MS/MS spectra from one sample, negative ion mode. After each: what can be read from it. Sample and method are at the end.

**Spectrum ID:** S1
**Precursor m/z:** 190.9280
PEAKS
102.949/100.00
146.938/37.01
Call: Reads as inorganic or metal-containing ion. Eluted at 2.7 min. Collision energy 30.

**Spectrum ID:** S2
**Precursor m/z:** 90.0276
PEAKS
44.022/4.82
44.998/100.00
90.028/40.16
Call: Composition C3H5O3-; not identified further. The selected precursor is its M+1 isotope peak. Eluted at 2.7 min. Collision energy 30.

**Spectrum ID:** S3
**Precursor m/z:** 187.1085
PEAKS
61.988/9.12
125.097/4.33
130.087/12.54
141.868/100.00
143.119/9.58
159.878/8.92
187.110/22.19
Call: Composition C8H15N2O3-; not identified further. Some main peaks are unassigned, so the spectrum may be mixed. The spectrum may be mixed. Eluted at 2.7 min. Collision energy 30.

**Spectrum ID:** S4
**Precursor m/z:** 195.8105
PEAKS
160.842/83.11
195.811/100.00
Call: Reads as inorganic or metal-containing ion. Eluted at 2.7 min. Collision energy 30.

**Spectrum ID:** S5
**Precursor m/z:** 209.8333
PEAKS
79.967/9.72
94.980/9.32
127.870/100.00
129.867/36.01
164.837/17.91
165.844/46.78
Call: Reads as inorganic or metal-containing ion. Eluted at 2.7 min. Collision energy 30.

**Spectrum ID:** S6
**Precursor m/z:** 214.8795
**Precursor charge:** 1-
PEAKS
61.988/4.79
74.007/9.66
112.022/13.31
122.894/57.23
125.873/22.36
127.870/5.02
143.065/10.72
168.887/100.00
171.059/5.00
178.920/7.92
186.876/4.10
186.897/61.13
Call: Reads as inorganic or metal-containing ion. Eluted at 2.7 min. Collision energy 30.

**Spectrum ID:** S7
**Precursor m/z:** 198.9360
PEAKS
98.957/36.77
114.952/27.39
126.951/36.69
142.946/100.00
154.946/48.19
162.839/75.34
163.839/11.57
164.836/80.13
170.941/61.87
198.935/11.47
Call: Reads as inorganic or metal-containing ion. Eluted at 2.7 min. Collision energy 30.

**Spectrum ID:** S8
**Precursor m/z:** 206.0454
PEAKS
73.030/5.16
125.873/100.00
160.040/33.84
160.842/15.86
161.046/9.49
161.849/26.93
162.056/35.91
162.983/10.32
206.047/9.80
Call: Neutral losses: CO2 to 162.056, CH2O2 to 160.040. Small ions: 73.030 C3H5O2-. No confident formula. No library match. The spectrum may be mixed. Eluted at 2.7 min. Collision energy 30.

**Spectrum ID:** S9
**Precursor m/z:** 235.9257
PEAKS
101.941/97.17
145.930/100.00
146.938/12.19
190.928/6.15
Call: Reads as inorganic or metal-containing ion. Eluted at 2.7 min. Collision energy 30.

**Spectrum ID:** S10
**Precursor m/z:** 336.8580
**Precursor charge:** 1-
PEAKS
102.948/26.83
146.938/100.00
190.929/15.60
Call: Reads as inorganic or metal-containing ion. Eluted at 2.7 min. Collision energy 30.

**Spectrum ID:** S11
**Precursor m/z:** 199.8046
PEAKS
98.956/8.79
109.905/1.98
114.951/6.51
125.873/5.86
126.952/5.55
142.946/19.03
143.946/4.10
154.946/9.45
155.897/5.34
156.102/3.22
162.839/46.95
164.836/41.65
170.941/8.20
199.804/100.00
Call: Reads as inorganic or metal-containing ion. Eluted at 2.7 min. Collision energy 30.

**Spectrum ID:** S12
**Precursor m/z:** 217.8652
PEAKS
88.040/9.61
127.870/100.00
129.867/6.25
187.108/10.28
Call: Reads as inorganic or metal-containing ion. A better scan would help confirm this. Eluted at 2.7 min. Collision energy 30.

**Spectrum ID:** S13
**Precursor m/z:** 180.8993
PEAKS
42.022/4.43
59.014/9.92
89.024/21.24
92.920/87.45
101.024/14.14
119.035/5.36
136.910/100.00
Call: Reads as inorganic or metal-containing ion. Eluted at 2.7 min. Collision energy 30.

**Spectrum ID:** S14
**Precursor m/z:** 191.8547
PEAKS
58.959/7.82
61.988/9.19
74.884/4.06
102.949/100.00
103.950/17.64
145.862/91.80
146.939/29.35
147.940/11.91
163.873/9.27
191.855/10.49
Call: Reads as inorganic or metal-containing ion. Eluted at 2.7 min. Collision energy 30.

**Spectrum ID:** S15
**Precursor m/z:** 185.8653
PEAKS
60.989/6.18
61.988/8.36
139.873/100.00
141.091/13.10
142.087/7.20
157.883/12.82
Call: Reads as inorganic or metal-containing ion. Eluted at 2.7 min. Collision energy 30.

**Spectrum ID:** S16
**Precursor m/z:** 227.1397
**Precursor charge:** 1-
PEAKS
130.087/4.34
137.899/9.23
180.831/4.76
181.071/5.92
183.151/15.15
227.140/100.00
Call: Composition C11H19N2O3-; not identified further. Eluted at 2.7 min. Collision energy 30.

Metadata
Organism or sample type: Mus musculus
MS platform: Thermo Orbitrap Exploris 120
Preparation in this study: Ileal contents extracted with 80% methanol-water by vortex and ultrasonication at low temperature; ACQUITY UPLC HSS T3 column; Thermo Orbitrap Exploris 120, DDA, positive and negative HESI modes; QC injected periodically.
Run details: dose: 24 mg/kg; time: 8 weeks; strain: C57BL/6J; material: ileal contents; extract: 80% methanol-water; treatment: sodium fluoride (gavage)
Title: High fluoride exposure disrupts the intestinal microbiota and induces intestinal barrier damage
